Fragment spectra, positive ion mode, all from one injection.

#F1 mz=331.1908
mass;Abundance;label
81.0702;13;C6H9+
95.0856;18;C7H11+
107.0859;13;C8H11+
121.1013;16;C9H13+
159.1171;11;C12H15+ (loss of C8H12O4)
191.1069;22;C12H15O2+ (loss of C8H12O2)
197.0961;12;C14H13O+ (loss of C6H14O3)
215.1072;32;C14H15O2+ (loss of C6H12O2)
225.1275;19;C16H17O+ (loss of C4H10O3)
243.1384;25;C16H19O2+ (loss of C4H8O2)
267.1748;50;C19H23O+ (loss of CH2O2 + H2O)
285.1854;100;C19H25O2+ (loss of CH2O2)
289.1446;11;C17H21O4+ (loss of C3H6)
331.1904;50;C20H27O4+ precursor
Call: [M+H]+ of C20H26O4; a weak lead is Carnosol, CC(C)c1cc2c(c(O)c1O)C13CCCC(C)(C)C1CC2OC3=O or something close to it. Class: Prenol lipids. Observed at 5.6 min.
Chance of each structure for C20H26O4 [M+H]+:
- Carnosol, CC(C)c1cc2c(c(O)c1O)C13CCCC(C)(C)C1CC2OC3=O: 50%
- CC(C)c1cc(O)c2c(c1O)C1CC3C(C)(C)CCCC23C(=O)O1: 6%
- CC(C)c1cc2c(c(O)c1O)C1C3CCC(C)(C)C1CC2OC3=O: 5%
- CC(C)c1cc2c(c(O)c1O)C1(C(=O)O)CCCC3(C)CC31CC2: 4%
- other: 35%

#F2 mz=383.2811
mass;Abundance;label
83.0858;20;C6H11+
95.0857;29;C7H11+
107.0857;22;C8H11+
109.1014;100;C8H13+
121.1014;24;C9H13+
123.1170;21;C9H15+
125.0963;20;C8H13O+
137.0963;61;C9H13O+
149.1326;20;C11H17+
155.1068;27;C9H15O2+
277.2530;21;C19H33O+ (loss of C3H6O4)
319.2635;32;C21H35O2+ (loss of CH2O2 + H2O)
329.2481;31;C22H33O2+ (loss of 3 H2O)
347.2588;40;C22H35O3+ (loss of 2 H2O)
Call: C22H39O5+; most likely C22H38O5 as [M+H]+. No structure assigned. Observed at 5.7 min.

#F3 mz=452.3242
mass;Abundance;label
85.1016;11;C6H13+
89.0599;100;C4H9O2+
90.0634;11;
95.0856;8;C7H11+
107.0860;7;C8H11+
109.1013;6;C8H13+
111.0442;7;C6H7O2+
133.0862;21;C6H13O3+
134.0896;6;
145.1229;11;C8H17O2+
155.0706;26;C8H11O3+
163.1332;11;C8H19O3+
217.1077;7;C10H17O5+
317.1960;9;
Call: [M+NH4]+ of C22H42O8; best candidate, uncertain: Bis[2-(2-butoxyethoxy)ethyl] hexandioate, CCCCOCCOCCOC(=O)CCCCC(=O)OCCOCCOCCCC. A better scan would help confirm this. Observed at 6.0 min.
Chance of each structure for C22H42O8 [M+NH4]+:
- Bis[2-(2-butoxyethoxy)ethyl] hexandioate, CCCCOCCOCCOC(=O)CCCCC(=O)OCCOCCOCCCC: 65%
- other: 35%

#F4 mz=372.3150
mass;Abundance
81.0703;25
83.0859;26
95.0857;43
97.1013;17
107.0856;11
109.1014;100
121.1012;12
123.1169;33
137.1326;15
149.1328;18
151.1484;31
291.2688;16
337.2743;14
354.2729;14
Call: Fragments with one fitting formula: 151.1484 C11H19+, 149.1328 C11H17+, 137.1326 C10H17+, 123.1169 C9H15+, 121.1012 C9H13+, 109.1014 C8H13+, 107.0856 C8H11+, 97.1013 C7H13+, 95.0857 C7H11+, 83.0859 C6H11+, 81.0703 C6H9+. No formula scored well. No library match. Observed at 6.0 min.

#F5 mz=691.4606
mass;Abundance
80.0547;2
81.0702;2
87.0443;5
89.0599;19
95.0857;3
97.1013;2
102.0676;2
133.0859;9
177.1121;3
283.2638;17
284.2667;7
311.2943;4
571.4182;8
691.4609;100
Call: Fragments with one fitting formula: 133.0859 C6H13O3+, 97.1013 C7H13+, 95.0857 C7H11+, 89.0599 C4H9O2+, 87.0443 C4H7O2+, 81.0702 C6H9+. No formula scored well. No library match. Observed at 6.9 min.

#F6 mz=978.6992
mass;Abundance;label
85.1009;10;C6H13+
87.0442;14;C4H7O2+
89.0599;44;C4H9O2+
93.0698;5;C7H9+
117.0909;8;C6H13O2+
133.0860;14;C6H13O3+
177.1123;5;C8H17O4+
283.2631;100;C18H35O2+
302.8870;6;
407.4095;6;
473.4675;6;
644.7911;6;
669.5853;8;
759.9489;7;
Call: C48H100NO18+; most likely C48H96O18 as [M+NH4]+. No structure assigned. Observed at 7.3 min.
Chance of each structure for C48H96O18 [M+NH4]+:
- CCCCCCCCCCCCCCCC(=O)OCCOCCOCCOCCOCCOCCOCCOCCOCCOCCOCCOCCOCCOCCOCCOCCO (in silico): 22%
- other: 78%

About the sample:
Species named by the depositors: Homo sapiens
Mass spectrometer: Q Exactive
This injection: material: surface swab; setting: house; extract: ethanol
Study: Homechem LCMS data
